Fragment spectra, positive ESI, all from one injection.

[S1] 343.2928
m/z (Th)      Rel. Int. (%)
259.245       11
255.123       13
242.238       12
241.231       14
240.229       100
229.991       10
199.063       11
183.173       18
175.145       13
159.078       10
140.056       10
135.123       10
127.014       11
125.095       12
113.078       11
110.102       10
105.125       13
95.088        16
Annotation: Tentative composition C19H39N2O3+. Much of the strong signal is not assigned to this ion. Retention time: 284 s.

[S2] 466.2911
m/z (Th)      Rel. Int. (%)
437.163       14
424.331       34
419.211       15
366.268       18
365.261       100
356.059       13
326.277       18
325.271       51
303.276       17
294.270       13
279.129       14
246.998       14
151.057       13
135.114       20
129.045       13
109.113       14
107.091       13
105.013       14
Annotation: Tentative composition C22H45NO7P+. This scan alone may not settle the call. Much of the strong signal is not assigned to this ion. Retention time: 363 s.

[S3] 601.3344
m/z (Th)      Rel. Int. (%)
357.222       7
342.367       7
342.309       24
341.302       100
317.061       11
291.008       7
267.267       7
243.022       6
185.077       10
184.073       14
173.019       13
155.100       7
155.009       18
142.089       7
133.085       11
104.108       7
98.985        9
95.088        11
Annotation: Tentative composition C27H54O12P+. Retention time: 390 s.

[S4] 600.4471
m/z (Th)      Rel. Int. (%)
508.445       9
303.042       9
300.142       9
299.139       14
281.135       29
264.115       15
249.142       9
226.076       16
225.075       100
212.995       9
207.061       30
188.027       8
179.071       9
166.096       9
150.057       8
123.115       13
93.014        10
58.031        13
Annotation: Tentative composition C33H62NO8+. This scan alone may not settle the call. Retention time: 565 s.

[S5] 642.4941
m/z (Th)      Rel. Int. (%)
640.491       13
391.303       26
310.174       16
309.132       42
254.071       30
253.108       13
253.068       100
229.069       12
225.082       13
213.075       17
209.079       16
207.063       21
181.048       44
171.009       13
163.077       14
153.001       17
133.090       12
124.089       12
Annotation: Tentative composition C36H68NO8+. This scan alone may not settle the call. Retention time: 600 s.

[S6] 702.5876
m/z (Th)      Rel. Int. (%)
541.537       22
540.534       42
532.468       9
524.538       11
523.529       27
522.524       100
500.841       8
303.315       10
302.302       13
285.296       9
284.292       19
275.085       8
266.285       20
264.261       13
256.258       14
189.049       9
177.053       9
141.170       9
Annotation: C40H80NO8+; most likely C40H79NO8 as [M+H]+. No structure assigned. Class: Sphingolipids. Retention time: 615 s.
Peaks:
  m/z 541.537 C38H69O+
  m/z 540.534 C34H70NO3+
  m/z 524.538 C34H70NO2+
  m/z 522.524 C34H68NO2+
  m/z 266.285 C18H36N+

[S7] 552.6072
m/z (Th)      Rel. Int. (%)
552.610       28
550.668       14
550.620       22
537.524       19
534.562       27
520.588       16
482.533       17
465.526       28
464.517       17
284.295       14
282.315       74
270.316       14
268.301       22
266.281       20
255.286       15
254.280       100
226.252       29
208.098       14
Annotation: Ion formula C37H78NO+; adduct and structure open. This scan alone may not settle the call. Much of the strong signal is not assigned to this ion. Retention time: 718 s.

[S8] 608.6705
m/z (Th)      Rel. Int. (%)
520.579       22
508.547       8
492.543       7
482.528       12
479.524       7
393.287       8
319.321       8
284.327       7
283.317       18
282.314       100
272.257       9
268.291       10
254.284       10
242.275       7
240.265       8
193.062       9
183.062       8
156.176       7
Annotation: Tentative composition C41H86NO+. Retention time: 748 s.

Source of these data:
Species: Homo sapiens
MS platform: maXis
Preparation in this study: Sputum metabolites extracted with ethyl acetate and methanol; LC-MS/MS on a maXis qTOF; molecular networking in GNPS.
Study design: Sputum samples from a single cystic fibrosis patient were collected under a rapid response clinic during acute exacerbation events. The metabolomes of sputum at different collection times are profiled to track changes in the lung microbial and host metabolites.
Clinical group: cystic fibrosis
Material: sputum
Study: Rapid Response CF94
